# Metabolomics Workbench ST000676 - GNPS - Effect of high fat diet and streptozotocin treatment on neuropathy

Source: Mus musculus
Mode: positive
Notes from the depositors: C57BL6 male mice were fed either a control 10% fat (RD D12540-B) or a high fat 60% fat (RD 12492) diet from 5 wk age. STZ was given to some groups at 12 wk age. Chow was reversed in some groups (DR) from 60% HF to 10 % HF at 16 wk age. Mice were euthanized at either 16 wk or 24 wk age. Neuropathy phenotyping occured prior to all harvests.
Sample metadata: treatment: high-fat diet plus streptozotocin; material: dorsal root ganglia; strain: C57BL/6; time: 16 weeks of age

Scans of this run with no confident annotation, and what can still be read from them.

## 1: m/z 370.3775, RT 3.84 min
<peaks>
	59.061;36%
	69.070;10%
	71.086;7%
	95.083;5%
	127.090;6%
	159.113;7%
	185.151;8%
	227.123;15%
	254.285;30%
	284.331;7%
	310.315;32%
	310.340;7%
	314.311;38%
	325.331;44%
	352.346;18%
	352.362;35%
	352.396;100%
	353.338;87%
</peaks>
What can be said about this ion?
By mass alone: 159.113 C7H15N2O2+, 71.086 C5H11+, 69.070 C5H9+, 59.061 C2H7N2+.

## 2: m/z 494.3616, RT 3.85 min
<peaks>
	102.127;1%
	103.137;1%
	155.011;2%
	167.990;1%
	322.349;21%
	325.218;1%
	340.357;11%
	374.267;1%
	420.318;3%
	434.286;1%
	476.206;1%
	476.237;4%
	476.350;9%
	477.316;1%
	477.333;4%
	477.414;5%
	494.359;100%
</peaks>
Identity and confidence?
Ion formula probably C25H53NO6P+. A better scan would help confirm this.

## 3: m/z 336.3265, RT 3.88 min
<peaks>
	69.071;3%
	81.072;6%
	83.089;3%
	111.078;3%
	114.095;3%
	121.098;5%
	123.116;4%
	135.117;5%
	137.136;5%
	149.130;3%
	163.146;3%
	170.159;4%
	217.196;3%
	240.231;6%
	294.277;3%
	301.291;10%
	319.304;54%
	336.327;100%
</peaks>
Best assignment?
The ion is C22H42NO+. A better scan would help confirm this.

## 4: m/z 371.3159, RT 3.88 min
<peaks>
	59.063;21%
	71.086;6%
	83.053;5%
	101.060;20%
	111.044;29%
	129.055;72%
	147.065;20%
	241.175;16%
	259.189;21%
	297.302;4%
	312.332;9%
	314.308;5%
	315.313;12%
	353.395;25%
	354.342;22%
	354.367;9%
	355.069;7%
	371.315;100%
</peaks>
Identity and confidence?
Tentatively Di(2-ethylhexyl) adipate, CCCCC(CC)COC(=O)CCCCC(=O)OCC(CC)CCCC (C22H42O4, [M+H]+). Likely class: Fatty Acyls. A better scan would help confirm this. Estimated probability 0.50.
Ranked candidates for C22H42O4 [M+H]+: 0.50 Di(2-ethylhexyl) adipate, CCCCC(CC)COC(=O)CCCCC(=O)OCC(CC)CCCC; 0.11 Dioctyl adipate, CCCCCCCCOC(=O)CCCCC(=O)OCCCCCCCC; 0.39 other
Peak formulas, by exact mass: 371.315 C22H43O4+ precursor; 147.065 C6H11O4+; 129.055 C6H9O3+; 111.044 C6H7O2+; 101.060 C5H9O2+; 71.086 C5H11+

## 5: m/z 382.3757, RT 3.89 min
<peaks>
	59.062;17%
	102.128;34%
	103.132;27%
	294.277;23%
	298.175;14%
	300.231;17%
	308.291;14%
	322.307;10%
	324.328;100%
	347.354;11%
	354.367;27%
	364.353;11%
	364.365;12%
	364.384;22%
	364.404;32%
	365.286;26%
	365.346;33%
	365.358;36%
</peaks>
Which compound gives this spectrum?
Losses from the precursor: H2O to 364.365. By mass alone: 102.128 C6H16N+.

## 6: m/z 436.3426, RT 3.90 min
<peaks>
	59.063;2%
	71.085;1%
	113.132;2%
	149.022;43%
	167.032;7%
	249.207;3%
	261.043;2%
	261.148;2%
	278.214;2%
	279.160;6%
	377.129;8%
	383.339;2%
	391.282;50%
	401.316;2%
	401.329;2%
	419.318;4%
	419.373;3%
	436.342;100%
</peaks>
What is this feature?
Ion formula probably C26H46NO4+. Another ion of the same compound would help confirm this.

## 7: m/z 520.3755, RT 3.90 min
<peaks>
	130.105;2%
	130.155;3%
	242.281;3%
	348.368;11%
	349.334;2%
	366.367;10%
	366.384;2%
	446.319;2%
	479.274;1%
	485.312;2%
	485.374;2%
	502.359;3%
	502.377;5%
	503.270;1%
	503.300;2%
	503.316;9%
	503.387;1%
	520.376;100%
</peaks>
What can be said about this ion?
Ion formula probably C27H55NO6P+. A better scan would help confirm this.

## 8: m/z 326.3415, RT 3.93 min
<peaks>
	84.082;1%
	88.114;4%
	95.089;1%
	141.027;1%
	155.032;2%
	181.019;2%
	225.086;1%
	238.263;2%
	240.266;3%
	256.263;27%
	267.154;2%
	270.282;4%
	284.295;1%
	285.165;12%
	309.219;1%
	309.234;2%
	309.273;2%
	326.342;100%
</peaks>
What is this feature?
C21H44NO+; most likely C21H43NO as [M+H]+. No structure assigned. A better scan would help confirm this. Estimated probability 0.72.
Ranked candidates for C21H43NO [M+H]+: 0.11 N-(3-methylbutyl)hexadecanamide, CCCCCCCCCCCCCCCC(=O)NCCC(C)C; 0.89 other
Peak formulas, by exact mass: 326.342 C21H44NO+ precursor; 284.295 C18H38NO+ (C3H6 lost); 256.263 C16H34NO+ (C5H10 lost)

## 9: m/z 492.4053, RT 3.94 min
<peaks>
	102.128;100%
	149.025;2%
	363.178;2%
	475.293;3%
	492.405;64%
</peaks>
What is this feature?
Ion formula probably C30H54NO4+. A better scan would help confirm this. Estimated probability 0.72.
Peak formulas, by exact mass: 492.405 C30H54NO4+ precursor; 102.128 C6H16N+

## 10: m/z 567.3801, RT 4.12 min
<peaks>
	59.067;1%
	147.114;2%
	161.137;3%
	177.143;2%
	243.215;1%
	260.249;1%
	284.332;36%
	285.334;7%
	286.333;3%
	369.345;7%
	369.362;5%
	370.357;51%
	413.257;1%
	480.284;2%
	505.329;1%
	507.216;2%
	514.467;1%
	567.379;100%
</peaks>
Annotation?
C29H56N2NaO5S+; most likely C29H56N2O5S as [M+Na]+. No structure assigned. Likely class: Fatty Acyls. Another ion of the same compound would help confirm this. Estimated probability 0.88.
Peak formulas, by exact mass: 567.379 C29H56N2NaO5S+ precursor; 284.332 C19H42N+

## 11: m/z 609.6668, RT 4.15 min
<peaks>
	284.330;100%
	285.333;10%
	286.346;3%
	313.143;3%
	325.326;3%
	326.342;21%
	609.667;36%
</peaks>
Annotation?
Formula candidates: C40H85N2O+ (score 0.25, explains 55%).

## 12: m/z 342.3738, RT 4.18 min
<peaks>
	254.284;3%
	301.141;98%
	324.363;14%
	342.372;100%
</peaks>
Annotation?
Ion formula probably C22H48NO+.

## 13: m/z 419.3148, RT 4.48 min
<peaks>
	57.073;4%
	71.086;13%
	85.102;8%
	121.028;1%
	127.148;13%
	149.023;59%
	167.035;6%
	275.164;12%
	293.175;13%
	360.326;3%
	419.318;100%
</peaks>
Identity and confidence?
[M+H]+ of C26H42O4; probably Diisononyl phthalate, CC(C)CCCCCCOC(=O)c1ccccc1C(=O)OCCCCCCC(C)C or a near isomer. Likely class: Benzene and substituted derivatives. Estimated probability 0.76.
Ranked candidates for C26H42O4 [M+H]+: 0.76 Diisononyl phthalate, CC(C)CCCCCCOC(=O)c1ccccc1C(=O)OCCCCCCC(C)C; 0.08 Bis(3,5,5-trimethylhexyl) phthalate, CC(CCOC(=O)c1ccccc1C(=O)OCCC(C)CC(C)(C)C)CC(C)(C)C; 0.16 other
Peak formulas, by exact mass: 419.318 C26H43O4+ precursor; 293.175 C17H25O4+; 275.164 C17H23O3+; 167.035 C8H7O4+; 149.023 C8H5O3+; 127.148 C9H19+; 85.102 C6H13+; 71.086 C5H11+

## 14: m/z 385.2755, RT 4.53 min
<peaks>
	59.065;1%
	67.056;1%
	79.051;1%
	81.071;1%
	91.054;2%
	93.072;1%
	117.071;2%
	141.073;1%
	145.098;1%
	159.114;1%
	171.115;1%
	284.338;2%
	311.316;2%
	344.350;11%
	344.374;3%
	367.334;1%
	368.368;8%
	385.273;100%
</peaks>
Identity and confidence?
Ion formula probably C25H37O3+. A better scan would help confirm this.

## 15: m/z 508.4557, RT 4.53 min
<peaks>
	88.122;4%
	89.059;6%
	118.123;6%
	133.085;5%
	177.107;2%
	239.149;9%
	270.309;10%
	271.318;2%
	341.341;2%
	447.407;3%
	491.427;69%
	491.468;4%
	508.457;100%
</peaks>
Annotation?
By mass alone: 118.123 C6H16NO+, 89.059 C4H9O2+.

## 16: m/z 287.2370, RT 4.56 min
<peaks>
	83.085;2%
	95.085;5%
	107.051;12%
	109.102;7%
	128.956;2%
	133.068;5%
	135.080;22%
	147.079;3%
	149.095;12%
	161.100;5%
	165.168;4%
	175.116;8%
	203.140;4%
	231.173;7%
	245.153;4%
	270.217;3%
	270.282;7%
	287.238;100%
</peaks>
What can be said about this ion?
The ion is C20H31O+. A better scan would help confirm this.

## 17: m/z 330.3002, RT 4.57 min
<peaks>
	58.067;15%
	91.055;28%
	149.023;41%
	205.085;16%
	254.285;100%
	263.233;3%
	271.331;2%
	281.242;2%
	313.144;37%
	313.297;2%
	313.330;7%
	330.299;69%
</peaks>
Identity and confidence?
Ion formula probably C19H40NO3+. Estimated probability 0.54.
Peak formulas, by exact mass: 330.299 C19H40NO3+ precursor; 254.285 C17H36N+ (C2H4O3 lost); 91.055 C7H7+

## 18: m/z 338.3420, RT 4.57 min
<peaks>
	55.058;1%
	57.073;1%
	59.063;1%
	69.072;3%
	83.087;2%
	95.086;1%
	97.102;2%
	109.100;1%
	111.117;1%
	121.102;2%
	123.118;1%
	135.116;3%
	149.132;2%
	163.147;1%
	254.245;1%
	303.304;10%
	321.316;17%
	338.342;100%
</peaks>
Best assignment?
The ion is C22H44NO+. A better scan would help confirm this. Estimated probability 0.98.
Peak formulas, by exact mass: 338.342 C22H44NO+ precursor; 321.316 C22H41O+ (NH3 lost); 303.304 C22H39+ (H2O + NH3 lost); 149.132 C11H17+; 123.118 C9H15+; 121.102 C9H13+; 111.117 C8H15+; 109.100 C8H13+; 97.102 C7H13+; 95.086 C7H11+

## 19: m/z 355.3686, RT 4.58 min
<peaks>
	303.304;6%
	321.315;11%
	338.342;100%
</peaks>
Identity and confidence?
Ion formula probably C22H47N2O+. Estimated probability 0.81.
Peak formulas, by exact mass: 338.342 C22H44NO+ (NH3 lost)

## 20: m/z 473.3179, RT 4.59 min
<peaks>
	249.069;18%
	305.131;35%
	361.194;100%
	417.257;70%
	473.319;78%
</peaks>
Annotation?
Ion formula probably C29H46O3P+. Likely class: Benzene and substituted derivatives. Estimated probability 0.72.
Ranked candidates for C29H45O3P [M+H]+: 0.30 CC(C)(C)c1ccc(OP(C)(=O)Oc2ccc(C(C)(C)C)cc2C(C)(C)C)c(C(C)(C)C)c1; 0.11 bis(2,4-ditert-butylphenyl) methyl phosphite, COP(Oc1ccc(C(C)(C)C)cc1C(C)(C)C)Oc1ccc(C(C)(C)C)cc1C(C)(C)C; 0.04 Cc1cc(C(C)(C)C)c(OP(O)Oc2ccc(C(C)(C)C)cc2C(C)(C)C)c(C(C)(C)C)c1; 0.03 Cc1cc(C(C)(C)C)cc(C(C)(C)C)c1OP(O)Oc1ccc(C(C)(C)C)cc1C(C)(C)C; 0.52 other
Peak formulas, by exact mass: 473.319 C29H46O3P+ precursor; 417.257 C25H38O3P+ (C4H8 lost); 361.194 C21H30O3P+; 305.131 C17H22O3P+; 249.069 C13H14O3P+

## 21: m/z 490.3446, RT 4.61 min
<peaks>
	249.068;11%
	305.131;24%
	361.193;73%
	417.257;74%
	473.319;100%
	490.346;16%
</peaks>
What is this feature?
Ion formula probably C29H49NO3P+. Likely class: Benzene and substituted derivatives. Estimated probability 0.78.
Ranked candidates for C29H45O3P [M+NH4]+: 0.30 bis(2,4-ditert-butylphenyl) methyl phosphite, COP(Oc1ccc(C(C)(C)C)cc1C(C)(C)C)Oc1ccc(C(C)(C)C)cc1C(C)(C)C; 0.11 CC(C)(C)c1ccc(OP(C)(=O)Oc2ccc(C(C)(C)C)cc2C(C)(C)C)c(C(C)(C)C)c1; 0.59 other
Peak formulas, by exact mass: 490.346 C29H49NO3P+ precursor; 473.319 C29H46O3P+ (NH3 lost); 417.257 C25H38O3P+ (C4H11N lost); 361.193 C21H30O3P+; 305.131 C17H22O3P+; 249.068 C13H14O3P+

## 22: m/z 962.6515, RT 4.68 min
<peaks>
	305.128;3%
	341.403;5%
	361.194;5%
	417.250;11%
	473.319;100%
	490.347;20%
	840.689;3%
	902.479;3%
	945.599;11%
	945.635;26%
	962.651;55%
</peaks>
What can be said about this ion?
Ion formula probably C58H94NO6P2+. Another ion of the same compound would help confirm this. Estimated probability 0.68.

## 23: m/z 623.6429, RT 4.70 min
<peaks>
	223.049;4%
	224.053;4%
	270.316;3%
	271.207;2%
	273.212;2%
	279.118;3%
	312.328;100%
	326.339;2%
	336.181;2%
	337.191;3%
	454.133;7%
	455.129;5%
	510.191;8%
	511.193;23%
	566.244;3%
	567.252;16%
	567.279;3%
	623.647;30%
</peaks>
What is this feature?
Ion formula probably C40H83N2O2+. Estimated probability 0.70.
Peak formulas, by exact mass: 623.647 C40H83N2O2+ precursor; 312.328 C20H42NO+

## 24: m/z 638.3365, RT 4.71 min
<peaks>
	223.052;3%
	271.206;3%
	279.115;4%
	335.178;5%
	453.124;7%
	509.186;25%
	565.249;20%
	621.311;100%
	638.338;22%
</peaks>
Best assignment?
Ion formula probably C33H54NO7P2+. Estimated probability 0.59.
Ranked candidates for C33H50O7P2 [M+NH4]+: 0.39 CC(C)(C)c1ccc(OP2OCC3(CO2)COP(=O)(Oc2ccc(C(C)(C)C)cc2C(C)(C)C)OC3)c(C(C)(C)C)c1; 0.61 other
Peak formulas, by exact mass: 638.338 C33H54NO7P2+ precursor; 621.311 C33H51O7P2+ (NH3 lost); 565.249 C29H43O7P2+ (C4H11N lost); 509.186 C25H35O7P2+; 453.124 C21H27O7P2+

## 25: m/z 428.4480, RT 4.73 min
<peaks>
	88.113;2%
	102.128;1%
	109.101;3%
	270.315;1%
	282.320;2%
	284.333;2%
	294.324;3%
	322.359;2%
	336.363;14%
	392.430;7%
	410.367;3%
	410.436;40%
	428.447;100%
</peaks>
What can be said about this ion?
C27H58NO2+; most likely C27H57NO2 as [M+H]+. No structure assigned. Estimated probability 0.74.
Peak formulas, by exact mass: 428.447 C27H58NO2+ precursor; 410.436 C27H56NO+ (H2O lost); 109.101 C8H13+; 88.113 C5H14N+
